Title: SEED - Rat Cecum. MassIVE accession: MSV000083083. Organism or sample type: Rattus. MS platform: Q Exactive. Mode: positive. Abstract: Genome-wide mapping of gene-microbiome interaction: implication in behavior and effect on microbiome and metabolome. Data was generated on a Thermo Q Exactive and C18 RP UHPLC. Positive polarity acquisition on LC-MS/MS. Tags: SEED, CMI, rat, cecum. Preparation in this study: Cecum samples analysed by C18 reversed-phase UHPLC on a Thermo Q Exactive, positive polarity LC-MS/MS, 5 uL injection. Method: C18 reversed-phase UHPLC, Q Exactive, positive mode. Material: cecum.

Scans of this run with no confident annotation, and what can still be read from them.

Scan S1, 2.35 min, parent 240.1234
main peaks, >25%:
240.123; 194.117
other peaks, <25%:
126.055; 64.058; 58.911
Best ion formula, uncertain: C12H18NO4+. Likely class: Carboxylic acids and derivatives.
Peak assignments: 240.123 = C12H18NO4+ precursor; 194.117 = C11H16NO2+; 126.055 = C6H8NO2+
Structure candidates for C12H17NO4 [M+H]+, most likely first: 0.35 CCC(C(=O)O)N1C(=O)C2CCCCC2C1=O; 0.65 something else

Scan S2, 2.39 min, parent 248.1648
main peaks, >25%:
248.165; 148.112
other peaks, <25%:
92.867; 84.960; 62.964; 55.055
Likely formula C15H21NO2 ([M+H]+, ion C15H22NO2+).
Peak assignments: 248.165 = C15H22NO2+ precursor; 148.112 = C10H14N+; 55.055 = C4H7+

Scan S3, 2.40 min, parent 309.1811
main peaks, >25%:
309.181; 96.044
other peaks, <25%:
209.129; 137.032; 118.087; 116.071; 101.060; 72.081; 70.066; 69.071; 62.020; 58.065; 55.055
Best ion formula, uncertain: C16H25N2O4+.
Peak assignments: 309.181 = C16H25N2O4+ precursor; 209.129 = C11H17N2O2+; 118.087 = C5H12NO2+; 116.071 = C5H10NO2+; 101.060 = C5H9O2+; 96.044 = C5H6NO+; 72.081 = C4H10N+; 70.066 = C4H8N+; 69.071 = C5H9+; 58.065 = C3H8N+; 55.055 = C4H7+

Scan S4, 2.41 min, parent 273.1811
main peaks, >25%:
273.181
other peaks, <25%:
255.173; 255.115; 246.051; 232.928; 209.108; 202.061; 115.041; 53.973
Best ion formula, uncertain: C13H25N2O4+. A better scan would help confirm this.

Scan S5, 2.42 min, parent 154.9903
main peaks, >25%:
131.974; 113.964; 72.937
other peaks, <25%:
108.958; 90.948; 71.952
Likely inorganic or metal-containing ion.

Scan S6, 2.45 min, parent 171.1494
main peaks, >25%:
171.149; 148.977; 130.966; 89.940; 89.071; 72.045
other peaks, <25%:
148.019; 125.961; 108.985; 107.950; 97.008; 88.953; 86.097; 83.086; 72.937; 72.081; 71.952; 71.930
Best ion formula, uncertain: C9H19N2O+. Some main peaks are unassigned, so the spectrum may be mixed.

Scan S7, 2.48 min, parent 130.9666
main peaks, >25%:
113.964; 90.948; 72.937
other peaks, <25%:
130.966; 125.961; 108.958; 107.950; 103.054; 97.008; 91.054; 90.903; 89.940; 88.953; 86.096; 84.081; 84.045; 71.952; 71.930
Likely inorganic or metal-containing ion.

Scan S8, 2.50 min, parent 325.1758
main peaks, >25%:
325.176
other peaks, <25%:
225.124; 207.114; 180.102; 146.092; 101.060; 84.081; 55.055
Best ion formula, uncertain: C16H25N2O5+. A better scan would help confirm this.
Peak assignments: 325.176 = C16H25N2O5+ precursor; 225.124 = C11H17N2O3+; 180.102 = C10H14NO2+; 101.060 = C5H9O2+; 84.081 = C5H10N+; 55.055 = C4H7+

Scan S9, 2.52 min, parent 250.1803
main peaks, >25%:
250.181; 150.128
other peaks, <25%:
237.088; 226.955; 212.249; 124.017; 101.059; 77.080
Ion formula C15H24NO2+; adduct and structure open. A better scan would help confirm this.
Peak assignments: 250.181 = C15H24NO2+ precursor; 150.128 = C10H16N+; 101.059 = C5H9O2+

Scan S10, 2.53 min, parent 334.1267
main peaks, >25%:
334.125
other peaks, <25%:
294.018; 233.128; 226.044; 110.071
Best ion formula, uncertain: C15H21NNaO6+. A better scan would help confirm this.

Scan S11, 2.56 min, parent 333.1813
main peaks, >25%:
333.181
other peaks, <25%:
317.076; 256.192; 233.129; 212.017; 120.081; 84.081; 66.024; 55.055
Likely formula C18H24N2O4 ([M+H]+, ion C18H25N2O4+). A better scan would help confirm this.
Peak assignments: 333.181 = C18H25N2O4+ precursor; 233.129 = C13H17N2O2+; 120.081 = C8H10N+; 84.081 = C5H10N+; 55.055 = C4H7+

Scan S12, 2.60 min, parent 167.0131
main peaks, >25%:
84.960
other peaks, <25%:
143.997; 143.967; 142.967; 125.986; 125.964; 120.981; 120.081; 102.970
Probably not a sample metabolite as such: calcium adduct ion, CaC5H7N2O2+.

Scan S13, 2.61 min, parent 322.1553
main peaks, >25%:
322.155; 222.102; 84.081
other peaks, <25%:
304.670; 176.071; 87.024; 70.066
Formula candidates: C19H20N3O2+, score 0.60. Top candidate: [M+H]+ of C19H19N3O2. Assuming C19H20N3O2+: main product ions: 222.102 C14H12N3+, 176.071 C10H10NO2+, 84.081 C5H10N+, 70.066 C4H8N+. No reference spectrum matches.

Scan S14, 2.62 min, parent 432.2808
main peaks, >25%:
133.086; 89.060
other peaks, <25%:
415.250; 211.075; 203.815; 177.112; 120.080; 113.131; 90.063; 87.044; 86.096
Likely Nonaethylene glycol, OCCOCCOCCOCCOCCOCCOCCOCCOCCO (C18H38O10, [M+NH4]+). Likely class: Organooxygen compounds.
Peak assignments: 177.112 = C8H17O4+ from *CCOCCOCCOCCO; 133.086 = C6H13O3+ from *CCOCCOCCO; 89.060 = C4H9O2+ from *CCOCCO
Structure candidates for C18H38O10 [M+NH4]+, most likely first: 0.87 Nonaethylene glycol, OCCOCCOCCOCCOCCOCCOCCOCCOCCO; 0.13 something else

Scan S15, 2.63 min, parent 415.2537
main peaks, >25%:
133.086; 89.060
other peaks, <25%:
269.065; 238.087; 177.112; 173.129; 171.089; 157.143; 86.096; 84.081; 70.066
Small ions: 173.129 C8H17N2O2+, 133.086 C6H13O3+, 89.060 C4H9O2+, 86.096 C5H12N+, 84.081 C5H10N+, 70.066 C4H8N+. Often a marker: 133.086 (polyethylene glycol unit), 89.060 (polyethylene glycol unit), 86.096 (leucine or isoleucine immonium); isomers are possible. Formula: undetermined. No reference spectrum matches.

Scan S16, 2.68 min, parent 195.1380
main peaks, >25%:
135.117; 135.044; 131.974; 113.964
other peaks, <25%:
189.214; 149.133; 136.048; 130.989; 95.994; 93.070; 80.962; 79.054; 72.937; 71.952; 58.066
Likely formula C12H18O2 ([M+H]+, ion C12H19O2+). Some main peaks are unassigned, so the spectrum may be mixed.

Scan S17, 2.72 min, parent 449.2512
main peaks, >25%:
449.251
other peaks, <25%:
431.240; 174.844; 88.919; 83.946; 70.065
Mass differences fit H2O to 431.240. Small ions: 70.065 C4H8N+. Formula: undetermined. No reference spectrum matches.

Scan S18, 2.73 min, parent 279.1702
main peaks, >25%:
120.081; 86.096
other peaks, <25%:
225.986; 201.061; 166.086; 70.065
Tentatively H-Leu-Phe-OH, CC(C)CC(N)C(=O)NC(Cc1ccccc1)C(=O)O or a related isomer (C15H22N2O3, [M+H]+). Likely class: Carboxylic acids and derivatives.
Peak assignments: 166.086 = C9H12NO2+; 120.081 = C8H10N+; 86.096 = C5H12N+; 70.065 = C4H8N+
Structure candidates for C15H22N2O3 [M+H]+, most likely first: 0.52 H-Leu-Phe-OH, CC(C)CC(N)C(=O)NC(Cc1ccccc1)C(=O)O; 0.06 H-Ile-Phe, CCC(C)C(N)C(=O)NC(Cc1ccccc1)C(=O)O; 0.42 something else

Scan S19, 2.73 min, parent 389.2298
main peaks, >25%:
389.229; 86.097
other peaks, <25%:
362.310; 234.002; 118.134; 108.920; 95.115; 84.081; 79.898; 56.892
Small ions: 118.134 C5H16N3+, 86.097 C5H12N+, 84.081 C5H10N+. Often a marker: 86.097 (leucine or isoleucine immonium), 84.081 (lysine or pipecolate immonium); isomers are possible. Formula: undetermined. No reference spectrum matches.

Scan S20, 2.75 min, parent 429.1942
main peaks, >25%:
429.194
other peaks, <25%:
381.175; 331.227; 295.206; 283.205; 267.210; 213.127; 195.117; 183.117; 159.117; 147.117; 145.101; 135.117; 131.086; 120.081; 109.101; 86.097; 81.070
Small ions: 159.117 C12H15+, 147.117 C11H15+, 145.101 C11H13+, 135.117 C10H15+, 131.086 C10H11+, 120.081 C8H10N+, 109.101 C8H13+, 86.097 C5H12N+, 81.070 C6H9+. Often a marker: 120.081 (phenylalanine immonium), 86.097 (leucine or isoleucine immonium); isomers are possible. Formula: undetermined. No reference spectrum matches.

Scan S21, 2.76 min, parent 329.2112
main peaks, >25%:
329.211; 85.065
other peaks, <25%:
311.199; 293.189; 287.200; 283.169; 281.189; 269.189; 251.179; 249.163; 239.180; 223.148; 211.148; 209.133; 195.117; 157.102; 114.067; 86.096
Mass differences fit C2H2O to 287.200, C2H6O to 283.169, C2H4O2 to 269.189. Small ions: 157.102 C12H13+, 114.067 C4H8N3O+, 86.096 C5H12N+, 85.065 C5H9O+. Formula: undetermined. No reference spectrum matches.

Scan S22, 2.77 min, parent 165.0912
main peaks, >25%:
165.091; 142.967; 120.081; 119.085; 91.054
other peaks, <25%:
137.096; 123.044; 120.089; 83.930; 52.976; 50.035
Mass differences fit CO to 137.096, CH2O2 to 119.085. Small ions: 137.096 C9H13O+, 123.044 C7H7O2+, 120.081 C8H10N+, 119.085 C9H11+, 91.054 C7H7+. Often a marker: 120.081 (phenylalanine immonium), 91.054 (benzyl or tropylium); isomers are possible. Formula: undetermined. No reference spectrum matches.

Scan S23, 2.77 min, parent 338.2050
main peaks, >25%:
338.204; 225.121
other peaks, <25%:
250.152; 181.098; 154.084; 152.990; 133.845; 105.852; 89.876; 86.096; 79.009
Best ion formula, uncertain: C15H29N3NaO4+.
Peak assignments: 338.204 = C15H29N3NaO4+ precursor; 250.152 = C11H21N3NaO2+; 225.121 = C9H18N2NaO3+; 181.098 = C9H13N2O2+; 154.084 = C6H13NNaO2+; 152.990 = C3H2N2NaO4+; 86.096 = C5H12N+
Structure candidates for C15H29N3O4 [M+Na]+, most likely first: 0.08 COC(=O)C(CC(C)C)NC(=O)CNC(=O)C(N)CC(C)C; 0.06 CCCCC(N)C(=O)NC(C)C(=O)NC(CC(C)C)C(=O)O; 0.03 CCC(C)C(NC(=O)CNC(=O)C(N)CC(C)C)C(=O)OC (in silico); 0.83 something else

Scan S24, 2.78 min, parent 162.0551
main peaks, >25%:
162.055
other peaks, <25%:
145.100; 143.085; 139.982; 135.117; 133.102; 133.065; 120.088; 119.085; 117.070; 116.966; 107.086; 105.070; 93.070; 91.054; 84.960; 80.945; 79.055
Best ion formula, uncertain: C9H8NO2+. A better scan would help confirm this.

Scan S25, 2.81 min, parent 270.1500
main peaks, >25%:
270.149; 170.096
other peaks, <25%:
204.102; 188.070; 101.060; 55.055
Likely formula C17H20NO2 ([M]+, ion C17H20NO2+).
Peak assignments: 270.149 = C17H20NO2+ precursor; 204.102 = C12H14NO2+; 188.070 = C11H10NO2+; 170.096 = C12H12N+; 101.060 = C5H9O2+; 55.055 = C4H7+
Structure candidates for C17H20NO2 [M]+, most likely first: 0.09 O=C(O)CCCC[n+]1ccc(Cc2ccccc2)cc1 (in silico); 0.08 O=C(O)CCCC[n+]1cccc(Cc2ccccc2)c1 (in silico); 0.83 something else
